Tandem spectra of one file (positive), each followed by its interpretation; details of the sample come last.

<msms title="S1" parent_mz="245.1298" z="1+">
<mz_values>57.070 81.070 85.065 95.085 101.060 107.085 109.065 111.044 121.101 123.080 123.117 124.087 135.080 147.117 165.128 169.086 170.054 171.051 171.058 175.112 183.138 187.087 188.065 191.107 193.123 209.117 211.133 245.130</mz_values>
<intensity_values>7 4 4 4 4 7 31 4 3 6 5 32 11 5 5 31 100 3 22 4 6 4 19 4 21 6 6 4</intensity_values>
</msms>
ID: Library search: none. No formula scored well. Fragments with one fitting formula: 165.128 C11H17O+, 147.117 C11H15+, 135.080 C9H11O+, 124.087 C6H10N3+, 123.080 C8H11O+, 109.065 C7H9O+, 107.085 C8H11+, 57.070 C4H9+. Retention time: 183 s.

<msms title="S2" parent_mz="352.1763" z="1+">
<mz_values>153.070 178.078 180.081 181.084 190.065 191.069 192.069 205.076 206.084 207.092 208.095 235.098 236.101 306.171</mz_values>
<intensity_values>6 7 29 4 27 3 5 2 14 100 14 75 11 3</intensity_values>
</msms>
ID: [M+H]+ of C19H21N5O2; a weak lead is CC(C)C(NCc1ccc(-c2ccccc2-c2nn[nH]n2)cc1)C(=O)O or something close to it. Class: Carboxylic acids and derivatives. Retention time: 223 s.
Possible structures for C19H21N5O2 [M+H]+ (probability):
  CC(C)C(NCc1ccc(-c2ccccc2-c2nn[nH]n2)cc1)C(=O)O 43%
  something else 57%
Peaks:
  m/z 235.098 C14H11N4+
  m/z 207.092 C14H11N2+
  m/z 206.084 C14H10N2+•
  m/z 190.065 C14H8N+
  m/z 180.081 C13H10N+
  m/z 153.070 C12H9+

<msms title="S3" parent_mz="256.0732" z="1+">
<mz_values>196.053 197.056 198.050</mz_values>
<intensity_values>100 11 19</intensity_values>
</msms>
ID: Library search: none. Candidate ion formulas, none certain: C11H15NO4P+ (61% of fragment height). Neutral losses: C2H4O2 to 196.053. Retention time: 189 s.

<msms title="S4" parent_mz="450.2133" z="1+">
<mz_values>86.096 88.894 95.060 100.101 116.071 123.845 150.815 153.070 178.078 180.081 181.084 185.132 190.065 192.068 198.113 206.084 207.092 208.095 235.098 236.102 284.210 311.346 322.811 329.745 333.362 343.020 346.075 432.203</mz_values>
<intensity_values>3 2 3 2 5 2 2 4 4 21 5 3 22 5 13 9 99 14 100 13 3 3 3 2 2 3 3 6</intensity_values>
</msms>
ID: [M+H]+ of C24H27N5O4; a weak lead is CC(=O)CCC(=O)N(Cc1ccc(-c2ccccc2-c2nn[nH]n2)cc1)C(C(=O)O)C(C)C or something close to it. Retention time: 214 s.
Possible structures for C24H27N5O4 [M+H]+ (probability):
  CC(=O)CCC(=O)N(Cc1ccc(-c2ccccc2-c2nn[nH]n2)cc1)C(C(=O)O)C(C)C 24%
  something else 76%
Peaks:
  m/z 432.203 C24H26N5O3+ loss of H2O
  m/z 235.098 C14H11N4+
  m/z 207.092 C14H11N2+
  m/z 198.113 C10H16NO3+
  m/z 190.065 C14H8N+
  m/z 180.081 C13H10N+
  m/z 116.071 C5H10NO2+

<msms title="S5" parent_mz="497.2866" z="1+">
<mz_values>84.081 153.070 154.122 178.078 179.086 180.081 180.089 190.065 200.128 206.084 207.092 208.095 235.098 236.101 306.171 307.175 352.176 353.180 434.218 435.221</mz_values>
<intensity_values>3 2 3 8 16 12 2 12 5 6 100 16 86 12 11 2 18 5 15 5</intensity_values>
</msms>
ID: C26H37N6O4+; most likely C26H33N5O4 as [M+NH4]+. No structure assigned. Class: Carboxylic acids and derivatives. Retention time: 222 s.
Peaks:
  m/z 434.218 C24H28N5O3+ loss of C2H9NO
  m/z 352.176 C19H22N5O2+
  m/z 235.098 C14H11N4+
  m/z 207.092 C14H11N2+
  m/z 200.128 C10H18NO3+
  m/z 190.065 C14H8N+
  m/z 180.081 C13H10N+
  m/z 179.086 C14H11+

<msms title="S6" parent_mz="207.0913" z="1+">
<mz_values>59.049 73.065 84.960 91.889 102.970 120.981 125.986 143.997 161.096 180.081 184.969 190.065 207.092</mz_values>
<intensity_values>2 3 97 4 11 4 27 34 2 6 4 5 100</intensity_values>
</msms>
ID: Likely calcium adduct ion: CaC8H15N4+. Retention time: 223 s.

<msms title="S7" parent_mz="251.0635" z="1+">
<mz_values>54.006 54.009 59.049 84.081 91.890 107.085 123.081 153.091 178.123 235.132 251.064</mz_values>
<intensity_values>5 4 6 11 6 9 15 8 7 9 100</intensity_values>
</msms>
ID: Ion formula probably C15H11N2S+. Another ion of the same compound would help confirm this. Retention time: 201 s.

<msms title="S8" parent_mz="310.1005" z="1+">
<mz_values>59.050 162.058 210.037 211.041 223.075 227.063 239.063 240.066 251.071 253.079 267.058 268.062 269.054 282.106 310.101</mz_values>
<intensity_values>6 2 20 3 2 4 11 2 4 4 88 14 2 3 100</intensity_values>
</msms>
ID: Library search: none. Candidate ion formulas, none certain: C17H16N3OS+ (66% of fragment height). If right, neutral C17H15N3OS, [M+H]+. Under C17H16N3OS+: fragments: 267.058 C15H11N2OS+, 253.079 C15H13N2S+, 239.063 C14H11N2S+, 227.063 C13H11N2S+, 210.037 C13H8NS+, 59.050 C3H7O+. Retention time: 188 s.

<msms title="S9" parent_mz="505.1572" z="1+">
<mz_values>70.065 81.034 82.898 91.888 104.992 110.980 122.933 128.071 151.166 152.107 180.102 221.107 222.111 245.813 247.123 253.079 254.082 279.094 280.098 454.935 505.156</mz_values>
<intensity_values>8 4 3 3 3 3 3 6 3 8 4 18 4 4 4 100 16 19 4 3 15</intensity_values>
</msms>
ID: Ion formula probably C23H29N4O5S2+. Class: Benzothiazepines. Retention time: 187 s.
Peaks:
  m/z 505.156 C23H29N4O5S2+ (precursor)
  m/z 180.102 C10H14NO2+
  m/z 152.107 C9H14NO+
  m/z 128.071 C6H10NO2+
  m/z 70.065 C4H8N+

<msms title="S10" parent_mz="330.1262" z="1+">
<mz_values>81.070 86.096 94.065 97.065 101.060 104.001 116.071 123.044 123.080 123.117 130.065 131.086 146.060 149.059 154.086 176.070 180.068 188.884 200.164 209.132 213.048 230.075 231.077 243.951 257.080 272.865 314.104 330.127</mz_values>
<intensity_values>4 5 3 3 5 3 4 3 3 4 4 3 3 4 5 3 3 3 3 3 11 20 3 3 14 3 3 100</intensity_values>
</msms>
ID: [M+H]+ of C17H19N3O2S, probably Ufiprazole, COc1ccc2nc(SCc3ncc(C)c(OC)c3C)[nH]c2c1. A better scan would help confirm this. Retention time: 189 s.
Possible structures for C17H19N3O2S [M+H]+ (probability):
  Ufiprazole, COc1ccc2nc(SCc3ncc(C)c(OC)c3C)[nH]c2c1 72%
  something else 28%
Peaks:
  m/z 330.127 C17H20N3O2S+ (precursor)
  m/z 230.075 C12H12N3S+
  m/z 213.048 C12H9N2S+
  m/z 209.132 C16H17+
  m/z 180.068 C12H8N2+•
  m/z 176.070 C10H10NO2+
  m/z 154.086 C8H12NO2+
  m/z 149.059 C9H9O2+
  m/z 146.060 C9H8NO+
  m/z 131.086 C10H11+
  m/z 130.065 C9H8N+
  m/z 123.117 C9H15+
  m/z 123.080 C8H11O+
  m/z 123.044 C7H7O2+
  m/z 116.071 C5H10NO2+
  m/z 101.060 C5H9O2+
  m/z 97.065 C6H9O+
  m/z 94.065 C6H8N+
  m/z 86.096 C5H12N+
  m/z 81.070 C6H9+

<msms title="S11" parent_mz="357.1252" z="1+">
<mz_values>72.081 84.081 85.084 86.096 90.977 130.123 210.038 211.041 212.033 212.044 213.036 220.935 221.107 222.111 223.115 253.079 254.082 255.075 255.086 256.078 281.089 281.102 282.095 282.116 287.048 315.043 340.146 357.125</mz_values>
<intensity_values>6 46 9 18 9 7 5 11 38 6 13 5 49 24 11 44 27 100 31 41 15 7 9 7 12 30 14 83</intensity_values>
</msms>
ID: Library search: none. No formula scored well. Fragments with one fitting formula: 130.123 C7H16NO+, 86.096 C5H12N+, 84.081 C5H10N+, 72.081 C4H10N+. Retention time: 188 s.

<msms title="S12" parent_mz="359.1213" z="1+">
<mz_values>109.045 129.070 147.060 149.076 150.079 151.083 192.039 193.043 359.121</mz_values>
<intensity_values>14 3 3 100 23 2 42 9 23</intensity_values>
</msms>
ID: Ion formula probably C21H21ClFO2+. Another ion of the same compound would help confirm this. Retention time: 215 s.
Peaks:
  m/z 359.121 C21H21ClFO2+ (precursor)
  m/z 149.076 C10H10F+
  m/z 109.045 C7H6F+

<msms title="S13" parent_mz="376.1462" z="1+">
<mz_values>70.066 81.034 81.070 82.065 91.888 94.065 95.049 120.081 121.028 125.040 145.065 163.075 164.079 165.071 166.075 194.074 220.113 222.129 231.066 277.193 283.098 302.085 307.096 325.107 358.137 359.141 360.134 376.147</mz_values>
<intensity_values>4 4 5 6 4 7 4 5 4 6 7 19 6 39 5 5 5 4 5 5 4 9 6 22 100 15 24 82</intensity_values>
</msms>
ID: Tentatively Haloperidol, O=C(CCCN1CCC(O)(c2ccc(Cl)cc2)CC1)c1ccc(F)cc1 (C21H23ClFNO2, [M+H]+). Retention time: 192 s.
Possible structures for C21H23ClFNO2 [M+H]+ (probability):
  Haloperidol, O=C(CCCN1CCC(O)(c2ccc(Cl)cc2)CC1)c1ccc(F)cc1 58%
  O=C(CCCN1CCC(O)(c2ccc(Cl)cc2)CC1)c1ccccc1F 4%
  something else 38%
Peaks:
  m/z 376.147 C21H24ClFNO2+ (precursor)
  m/z 358.137 C21H22ClFNO+ loss of H2O
  m/z 220.113 C13H15FNO+
  m/z 165.071 C10H10FO+
  m/z 163.075 C10H11O2+
  m/z 145.065 C10H9O+
  m/z 125.040 C7H6FO+
  m/z 121.028 C7H5O2+
  m/z 120.081 C8H10N+
  m/z 95.049 C6H7O+
  m/z 94.065 C6H8N+
  m/z 82.065 C5H8N+
  m/z 81.070 C6H9+
  m/z 70.066 C4H8N+

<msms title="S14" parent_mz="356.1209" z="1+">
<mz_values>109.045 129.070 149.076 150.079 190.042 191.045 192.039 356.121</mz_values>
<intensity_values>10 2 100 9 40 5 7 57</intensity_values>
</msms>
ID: Ion formula probably C21H20ClFNO+. Class: Pyridines and derivatives. Retention time: 214 s.
Possible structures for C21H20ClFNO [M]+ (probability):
  OC(CCC[n+]1ccc(-c2ccc(Cl)cc2)cc1)c1ccc(F)cc1 30%
  something else 70%
Peaks:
  m/z 356.121 C21H20ClFNO+ (precursor)
  m/z 190.042 C11H9ClN+
  m/z 149.076 C10H10F+
  m/z 109.045 C7H6F+

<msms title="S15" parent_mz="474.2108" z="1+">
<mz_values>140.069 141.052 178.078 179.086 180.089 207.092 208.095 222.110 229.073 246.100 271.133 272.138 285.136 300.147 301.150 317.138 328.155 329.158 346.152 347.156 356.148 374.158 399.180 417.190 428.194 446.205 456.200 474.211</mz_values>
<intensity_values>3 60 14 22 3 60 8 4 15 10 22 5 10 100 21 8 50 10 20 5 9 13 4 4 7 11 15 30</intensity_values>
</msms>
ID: [M+Na]+ of C24H29N5O4, probably Valeryl-4-hydroxyvalsartan, CC(O)CCC(=O)N(Cc1ccc(-c2ccccc2-c2nn[nH]n2)cc1)C(C(=O)O)C(C)C. Class: Carboxylic acids and derivatives. Retention time: 222 s.
Possible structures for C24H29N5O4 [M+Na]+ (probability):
  Valeryl-4-hydroxyvalsartan, CC(O)CCC(=O)N(Cc1ccc(-c2ccccc2-c2nn[nH]n2)cc1)C(C(=O)O)C(C)C 73%
  something else 27%
Peaks:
  m/z 474.211 C24H29N5NaO4+ (precursor)
  m/z 456.200 C24H27N5NaO3+ loss of H2O
  m/z 374.158 C19H21N5NaO2+
  m/z 356.148 C19H19N5NaO+
  m/z 317.138 C17H18N4NaO+
  m/z 300.147 C18H19N3Na+
  m/z 285.136 C18H18N2Na+
  m/z 271.133 C17H19O3+
  m/z 246.100 C14H13N3Na+
  m/z 229.073 C14H10N2Na+
  m/z 207.092 C14H11N2+
  m/z 179.086 C14H11+
  m/z 178.078 C14H10+•
  m/z 141.052 C5H10NaO3+

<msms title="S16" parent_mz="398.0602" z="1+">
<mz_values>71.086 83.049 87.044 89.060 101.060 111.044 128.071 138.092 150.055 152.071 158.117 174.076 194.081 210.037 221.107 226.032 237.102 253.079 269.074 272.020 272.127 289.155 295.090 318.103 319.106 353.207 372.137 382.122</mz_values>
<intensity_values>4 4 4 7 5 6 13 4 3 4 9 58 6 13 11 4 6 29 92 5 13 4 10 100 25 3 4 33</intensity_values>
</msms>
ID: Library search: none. Candidate ion formulas, none certain: C17H17N3NaO3S2+ (86% of fragment height). Neutral losses: SO3 to 318.103. Fragments with one fitting formula: 174.076 C7H12NO4+, 158.117 C8H16NO2+, 128.071 C6H10NO2+, 111.044 C6H7O2+, 89.060 C4H9O2+. Retention time: 180 s.

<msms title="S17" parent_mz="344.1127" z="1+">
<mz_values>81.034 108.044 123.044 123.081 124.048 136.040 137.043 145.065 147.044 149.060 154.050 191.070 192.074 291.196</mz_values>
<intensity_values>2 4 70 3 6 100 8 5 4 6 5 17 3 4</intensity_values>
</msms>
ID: Ion formula probably C18H18NO6+. Retention time: 202 s.
Peaks:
  m/z 191.070 C11H11O3+
  m/z 154.050 C7H8NO3+
  m/z 149.060 C9H9O2+
  m/z 145.065 C10H9O+
  m/z 136.040 C7H6NO2+
  m/z 123.044 C7H7O2+
  m/z 108.044 C6H6NO+

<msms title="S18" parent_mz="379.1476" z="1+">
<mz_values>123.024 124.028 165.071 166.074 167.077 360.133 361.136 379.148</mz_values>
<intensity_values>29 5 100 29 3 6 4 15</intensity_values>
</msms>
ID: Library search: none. Candidate ion formulas, none certain: C19H24FN2O3S+ (85% of fragment height). Retention time: 213 s.

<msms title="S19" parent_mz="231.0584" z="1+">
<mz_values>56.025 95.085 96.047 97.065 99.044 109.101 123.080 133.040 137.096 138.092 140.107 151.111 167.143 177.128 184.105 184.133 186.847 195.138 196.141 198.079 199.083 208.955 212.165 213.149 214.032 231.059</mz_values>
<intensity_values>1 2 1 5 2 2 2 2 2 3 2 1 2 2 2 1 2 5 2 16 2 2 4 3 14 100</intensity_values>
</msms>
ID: C12H11N2OS+; most likely C12H10N2OS as [M+H]+. No structure assigned. Retention time: 224 s.

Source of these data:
Sample origin: Homo sapiens
Mass spectrometer: Q Exactive
Method: positive mode, Q Exactive
Clinical group: schizophrenia
Material: stool
Dataset: Schizophrenia and aging study
